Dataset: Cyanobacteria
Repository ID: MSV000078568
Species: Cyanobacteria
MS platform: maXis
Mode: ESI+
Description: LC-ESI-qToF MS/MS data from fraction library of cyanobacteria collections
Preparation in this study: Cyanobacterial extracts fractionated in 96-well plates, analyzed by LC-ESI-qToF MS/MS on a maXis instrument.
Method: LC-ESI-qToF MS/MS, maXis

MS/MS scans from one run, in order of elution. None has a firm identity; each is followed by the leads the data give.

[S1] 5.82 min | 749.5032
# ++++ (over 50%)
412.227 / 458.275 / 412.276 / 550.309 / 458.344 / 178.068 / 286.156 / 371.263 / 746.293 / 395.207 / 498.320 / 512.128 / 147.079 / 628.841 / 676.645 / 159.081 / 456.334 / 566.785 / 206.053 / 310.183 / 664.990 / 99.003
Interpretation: Best ion formula, uncertain: C40H66N6NaO6+. This ion alone may not settle the call. (p = 0.69).
Annotated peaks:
550.309 C31H45NNaO6+ (loss of C9H21N5)
178.068 C5H9N5NaO+
159.081 C11H11O+

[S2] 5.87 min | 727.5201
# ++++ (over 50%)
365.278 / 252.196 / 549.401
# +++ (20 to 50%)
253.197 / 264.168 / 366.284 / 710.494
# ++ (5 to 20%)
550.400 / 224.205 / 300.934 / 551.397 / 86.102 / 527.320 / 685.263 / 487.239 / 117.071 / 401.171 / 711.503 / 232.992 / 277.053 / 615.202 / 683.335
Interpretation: Best ion formula, uncertain: C40H67N6O6+. A better scan would help confirm this. (p = 0.80).
Annotated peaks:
527.320 C29H43N4O5+
401.171 C21H25N2O6+
252.196 C15H26NO2+
117.071 C9H9+
Possible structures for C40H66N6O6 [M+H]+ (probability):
Almiramide C, C=CCCCCC(C)C(=O)N(C)C(C(=O)N(C)C(C(=O)NC(C(=O)N(C)C(C)C(=O)N(C)C(Cc1ccccc1)C(N)=O)C(C)C)C(C)C)C(C)C 35%
not listed 65%

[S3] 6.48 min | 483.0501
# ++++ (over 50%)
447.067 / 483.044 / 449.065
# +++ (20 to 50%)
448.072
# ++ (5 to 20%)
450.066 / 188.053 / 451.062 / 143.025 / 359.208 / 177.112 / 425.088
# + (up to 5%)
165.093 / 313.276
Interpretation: [M+Na]+ of C20H23Cl3N2O2S; best candidate, uncertain: Barbamide, COC(=CC(=O)N(C)C(Cc1ccccc1)c1nccs1)CC(C)C(Cl)(Cl)Cl. (p = 0.61).
Annotated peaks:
483.044 precursor
447.067 C20H22Cl2N2NaO2S+ (loss of HCl)
425.088 C20H23Cl2N2O2S+ (loss of ClNa)
188.053 C11H10NS+
Possible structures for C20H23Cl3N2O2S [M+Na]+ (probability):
Barbamide, COC(=CC(=O)N(C)C(Cc1ccccc1)c1nccs1)CC(C)C(Cl)(Cl)Cl 61%
not listed 39%
